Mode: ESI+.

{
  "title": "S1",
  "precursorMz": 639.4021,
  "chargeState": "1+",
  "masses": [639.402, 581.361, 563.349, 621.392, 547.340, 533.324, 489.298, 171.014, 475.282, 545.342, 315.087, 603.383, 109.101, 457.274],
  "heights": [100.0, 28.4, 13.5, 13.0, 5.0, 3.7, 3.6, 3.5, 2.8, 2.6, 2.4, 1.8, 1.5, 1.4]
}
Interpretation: Mass differences fit H2O to 621.392. Fragments with one fitting formula: 109.101 C8H13+. RT 7.5 min.

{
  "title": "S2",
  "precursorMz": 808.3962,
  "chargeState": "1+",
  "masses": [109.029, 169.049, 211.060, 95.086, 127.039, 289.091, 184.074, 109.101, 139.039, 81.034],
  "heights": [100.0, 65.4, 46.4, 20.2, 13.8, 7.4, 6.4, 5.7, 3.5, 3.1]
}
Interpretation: Ion C37H62NO18+, likely [M+NH4]+ of C37H58O18; structure open. Another ion of the same compound would help confirm this. RT 7.6 min.
Peak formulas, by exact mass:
  95.086 C7H11+
  109.029 C6H5O2+
  109.101 C8H13+
  127.039 C6H7O3+
  169.049 C8H9O4+
  211.060 C10H11O5+
  289.091 C12H17O8+

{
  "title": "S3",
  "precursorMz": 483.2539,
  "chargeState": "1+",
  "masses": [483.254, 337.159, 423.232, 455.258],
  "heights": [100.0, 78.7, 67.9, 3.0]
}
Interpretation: Mass differences fit C2H4O2 to 423.232. Ranked ion formulas (unconfirmed): C32H35O4+ (score 0.18, explains 89%). RT 7.6 min.

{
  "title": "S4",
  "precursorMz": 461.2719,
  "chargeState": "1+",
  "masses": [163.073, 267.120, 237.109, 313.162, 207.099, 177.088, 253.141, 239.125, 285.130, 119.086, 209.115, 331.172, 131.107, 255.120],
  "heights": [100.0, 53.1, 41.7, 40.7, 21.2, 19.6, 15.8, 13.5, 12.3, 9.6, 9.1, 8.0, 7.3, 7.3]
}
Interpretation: Fragments with one fitting formula: 131.107 C7H15O2+, 119.086 C9H11+. RT 7.6 min.

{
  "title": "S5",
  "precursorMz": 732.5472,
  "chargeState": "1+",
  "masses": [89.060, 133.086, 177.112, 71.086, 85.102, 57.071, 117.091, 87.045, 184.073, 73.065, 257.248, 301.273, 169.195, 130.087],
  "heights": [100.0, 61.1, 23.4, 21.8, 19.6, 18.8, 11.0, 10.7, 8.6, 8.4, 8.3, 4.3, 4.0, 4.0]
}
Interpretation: Tentatively CCCCCCCCCCCCOCCOCCOCCOCCOCCOCCOCCOCCOCCOCCOCCOCCO or a related isomer (C36H74O13, [M+NH4]+). Likely class: Organooxygen compounds. RT 7.6 min.
Peak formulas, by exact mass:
  57.071 C4H9+
  71.086 C5H11+
  73.065 C4H9O+
  85.102 C6H13+
  87.045 C4H7O2+
  89.060 C4H9O2+
  117.091 C6H13O2+
  133.086 C6H13O3+
  169.195 C12H25+
  177.112 C8H17O4+
  257.248 C16H33O2+
  301.273 C18H37O3+
Chance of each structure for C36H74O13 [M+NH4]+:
  0.53 CCCCCCCCCCCCOCCOCCOCCOCCOCCOCCOCCOCCOCCOCCOCCOCCO
  0.47 other

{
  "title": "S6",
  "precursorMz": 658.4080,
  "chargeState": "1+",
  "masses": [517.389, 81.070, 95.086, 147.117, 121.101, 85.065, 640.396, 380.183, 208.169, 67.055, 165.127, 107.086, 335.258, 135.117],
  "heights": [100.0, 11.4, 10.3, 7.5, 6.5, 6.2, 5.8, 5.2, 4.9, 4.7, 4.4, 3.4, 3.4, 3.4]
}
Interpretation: Best ion formula, uncertain: C34H61NO9P+. RT 7.7 min.
Peak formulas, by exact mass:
  67.055 C5H7+
  81.070 C6H9+
  85.065 C5H9O+
  95.086 C7H11+
  121.101 C9H13+
  147.117 C11H15+
  165.127 C11H17O+
  208.169 C13H22NO+
  380.183 C16H31NO7P+
  517.389 C32H53O5+

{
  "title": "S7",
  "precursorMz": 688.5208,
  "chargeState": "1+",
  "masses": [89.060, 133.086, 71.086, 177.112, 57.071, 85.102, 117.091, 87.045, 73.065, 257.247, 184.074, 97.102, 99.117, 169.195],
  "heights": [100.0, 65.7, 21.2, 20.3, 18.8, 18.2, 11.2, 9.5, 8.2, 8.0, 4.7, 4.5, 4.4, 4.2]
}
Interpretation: Tentatively CCCCCCCCCCCCOCCOCCOCCOCCOCCOCCOCCOCCOCCOCCOCCO or a related isomer (C34H70O12, [M+NH4]+). Likely class: Organooxygen compounds. RT 7.7 min.
Peak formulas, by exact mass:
  57.071 C4H9+
  71.086 C5H11+
  73.065 C4H9O+
  85.102 C6H13+
  87.045 C4H7O2+
  89.060 C4H9O2+
  97.102 C7H13+
  99.117 C7H15+
  117.091 C6H13O2+
  133.086 C6H13O3+
  169.195 C12H25+
  177.112 C8H17O4+
  257.247 C16H33O2+
Chance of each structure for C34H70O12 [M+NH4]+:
  0.56 CCCCCCCCCCCCOCCOCCOCCOCCOCCOCCOCCOCCOCCOCCOCCO
  0.44 other

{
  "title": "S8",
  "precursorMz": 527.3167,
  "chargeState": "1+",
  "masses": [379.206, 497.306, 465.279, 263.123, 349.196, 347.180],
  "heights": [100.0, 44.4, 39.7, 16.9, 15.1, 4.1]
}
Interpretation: Mass differences fit CH2O to 497.306. RT 7.7 min.

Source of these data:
Source: Kerria japonica
Instrument: Orbitrap Fusion
Study design: Methanolic extracts of three plant species known to produce the moroidin peptide were analysed by mass spectrometry. The design compares different species and tissues rather than treatments.
Preparation in this study: Methanolic extracts of plant tissue analysed on an Orbitrap Fusion mass spectrometer.
Run details: extract: methanol; method: Orbitrap Fusion; material: leaf
Dataset: Moroidin producing plant extracts
MassIVE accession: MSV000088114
